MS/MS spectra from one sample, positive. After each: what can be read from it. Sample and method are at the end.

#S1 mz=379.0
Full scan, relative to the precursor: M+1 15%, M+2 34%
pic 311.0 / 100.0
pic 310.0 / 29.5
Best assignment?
Likely inorganic or metal-containing ion. This scan alone may not settle the call. Retention time: 12.5 min. Energy setting: 35.

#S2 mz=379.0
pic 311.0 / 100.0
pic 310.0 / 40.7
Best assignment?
Likely inorganic or metal-containing ion. This scan alone may not settle the call. Retention time: 12.6 min. Energy setting: 35.

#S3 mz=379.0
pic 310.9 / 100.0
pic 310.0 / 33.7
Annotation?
Likely inorganic or metal-containing ion. This scan alone may not settle the call. Retention time: 12.6 min. Energy setting: 35.

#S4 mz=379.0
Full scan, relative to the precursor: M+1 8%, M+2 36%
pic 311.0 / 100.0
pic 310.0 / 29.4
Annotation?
Likely inorganic or metal-containing ion. This scan alone may not settle the call. Retention time: 12.6 min. Energy setting: 35.

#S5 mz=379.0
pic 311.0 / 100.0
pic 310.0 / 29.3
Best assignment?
Likely inorganic or metal-containing ion. This scan alone may not settle the call. Retention time: 12.6 min. Energy setting: 35.

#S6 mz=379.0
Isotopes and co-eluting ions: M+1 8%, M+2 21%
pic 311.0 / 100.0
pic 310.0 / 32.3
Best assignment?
Likely inorganic or metal-containing ion. This scan alone may not settle the call. Retention time: 12.7 min. Energy setting: 35.

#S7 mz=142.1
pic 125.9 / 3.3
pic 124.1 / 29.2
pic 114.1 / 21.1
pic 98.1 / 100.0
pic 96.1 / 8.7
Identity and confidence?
Tentative composition C6H12N3O+. This scan alone may not settle the call. Retention time: 12.7 min. Energy setting: 35.

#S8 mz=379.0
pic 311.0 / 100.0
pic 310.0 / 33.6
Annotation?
Likely inorganic or metal-containing ion. This scan alone may not settle the call. Retention time: 12.7 min. Energy setting: 35.

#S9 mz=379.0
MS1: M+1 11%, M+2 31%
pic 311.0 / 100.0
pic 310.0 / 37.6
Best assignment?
Likely inorganic or metal-containing ion. Retention time: 12.7 min. Energy setting: 35.

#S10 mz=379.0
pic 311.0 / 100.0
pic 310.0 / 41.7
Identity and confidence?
Likely inorganic or metal-containing ion. This scan alone may not settle the call. Retention time: 12.7 min. Energy setting: 35.

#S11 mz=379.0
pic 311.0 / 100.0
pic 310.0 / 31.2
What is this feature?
Likely inorganic or metal-containing ion. This scan alone may not settle the call. Retention time: 12.8 min. Energy setting: 35.

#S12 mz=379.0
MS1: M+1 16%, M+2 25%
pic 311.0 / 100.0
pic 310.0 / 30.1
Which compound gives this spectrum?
Likely inorganic or metal-containing ion. This scan alone may not settle the call. Retention time: 12.8 min. Energy setting: 35.

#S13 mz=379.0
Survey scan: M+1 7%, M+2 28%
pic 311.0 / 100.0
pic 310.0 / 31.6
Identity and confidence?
Likely inorganic or metal-containing ion. This scan alone may not settle the call. Retention time: 12.8 min. Energy setting: 35.

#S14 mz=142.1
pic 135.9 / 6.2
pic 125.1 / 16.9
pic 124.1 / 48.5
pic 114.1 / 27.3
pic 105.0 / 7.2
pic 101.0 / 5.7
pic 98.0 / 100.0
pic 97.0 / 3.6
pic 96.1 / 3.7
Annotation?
Composition C6H12N3O+; not identified further. This scan alone may not settle the call. Retention time: 13.8 min. Energy setting: 35.

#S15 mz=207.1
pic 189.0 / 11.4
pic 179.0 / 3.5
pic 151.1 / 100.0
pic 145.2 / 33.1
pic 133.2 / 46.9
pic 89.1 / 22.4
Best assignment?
Tentative composition C11H15N2O2+. Another ion of the same compound would help confirm this. Retention time: 14.1 min. Energy setting: 35.

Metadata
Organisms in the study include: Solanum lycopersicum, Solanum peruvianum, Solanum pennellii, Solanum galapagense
Acquired on: LTQ-FT (Thermo Fisher Scientific)
Run details: tissue: fruit; organism: Solanum galapagense; cultivar: LA1408
Title: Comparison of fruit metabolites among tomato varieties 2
